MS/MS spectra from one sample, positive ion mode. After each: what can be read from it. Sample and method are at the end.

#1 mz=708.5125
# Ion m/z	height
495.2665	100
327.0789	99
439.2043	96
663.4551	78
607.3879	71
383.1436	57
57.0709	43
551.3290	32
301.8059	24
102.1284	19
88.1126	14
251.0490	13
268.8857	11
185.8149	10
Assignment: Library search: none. Formula: undetermined. Small ions: 102.1284 C6H16N+, 88.1126 C5H14N+. It comes off at 7.2 min. Collision energy 40.

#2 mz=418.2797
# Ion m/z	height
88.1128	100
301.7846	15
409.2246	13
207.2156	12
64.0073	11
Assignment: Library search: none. Formula candidates: C21H40NO7+, score 0.39. Small ions: 88.1128 C5H14N+. It comes off at 7.3 min. Collision energy 40.

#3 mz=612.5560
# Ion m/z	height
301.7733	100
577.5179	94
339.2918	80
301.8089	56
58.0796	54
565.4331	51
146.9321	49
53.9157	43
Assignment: Best ion formula, uncertain: C37H74NO5+. Some main peaks are unassigned, so the spectrum may be mixed. It comes off at 7.2 min. Collision energy 40.

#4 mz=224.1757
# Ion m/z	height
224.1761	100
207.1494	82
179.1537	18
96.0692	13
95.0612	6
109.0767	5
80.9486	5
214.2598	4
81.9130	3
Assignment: Best ion formula, uncertain: C12H22N3O+. This spectrum alone may not be enough to confirm it. It comes off at 7.2 min. Collision energy 40.

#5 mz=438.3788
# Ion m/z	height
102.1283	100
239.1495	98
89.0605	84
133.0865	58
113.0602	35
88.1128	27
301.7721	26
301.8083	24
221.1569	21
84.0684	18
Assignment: Best ion formula, uncertain: C23H52NO6+. Class: Organooxygen compounds. Confidence 0.75. It comes off at 7.2 min. Collision energy 40.
Peak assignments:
  239.1495 = C10H23O6+ (C13H29N lost)
  113.0602 = C6H9O2+

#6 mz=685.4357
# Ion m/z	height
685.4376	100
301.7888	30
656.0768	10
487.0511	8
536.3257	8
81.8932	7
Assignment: Composition C42H63NaO4P+; not identified further. Another ion of the same compound would help confirm this. It comes off at 7.2 min. Collision energy 40.

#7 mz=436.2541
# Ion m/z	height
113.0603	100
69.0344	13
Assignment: [M+NH4]+ of C20H34O9; best candidate, uncertain: C=C(C)C(=O)OCCOCCOCCOCCOCCOCCOC(=O)C(=C)C. Class: Carboxylic acids and derivatives. Confidence 0.68. It comes off at 7.2 min. Collision energy 40.
Possible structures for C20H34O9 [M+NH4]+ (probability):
  68% C=C(C)C(=O)OCCOCCOCCOCCOCCOCCOC(=O)C(=C)C
  32% something else
Peak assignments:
  113.0603 = C6H9O2+
  69.0344 = C4H5O+

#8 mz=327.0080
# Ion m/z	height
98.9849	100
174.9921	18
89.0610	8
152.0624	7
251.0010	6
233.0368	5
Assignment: Best ion formula, uncertain: C9H19Cl3O4P+. Confidence 0.88. It comes off at 7.2 min. Collision energy 40.
Possible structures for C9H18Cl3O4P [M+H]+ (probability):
  30% Tris(1-chloro-2-propyl)phosphate, CC(CCl)OP(=O)(OC(C)CCl)OC(C)CCl
  4% Tris(2-chloropropyl) phosphate, CC(Cl)COP(=O)(OCC(C)Cl)OCC(C)Cl
  66% something else

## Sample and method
Acquired on: Thermo Q Exactive HF hybrid Orbitrap
Study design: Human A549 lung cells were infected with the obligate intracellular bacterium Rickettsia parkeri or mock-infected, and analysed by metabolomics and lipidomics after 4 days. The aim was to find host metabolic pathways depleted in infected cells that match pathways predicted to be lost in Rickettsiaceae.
Run type: blank
Data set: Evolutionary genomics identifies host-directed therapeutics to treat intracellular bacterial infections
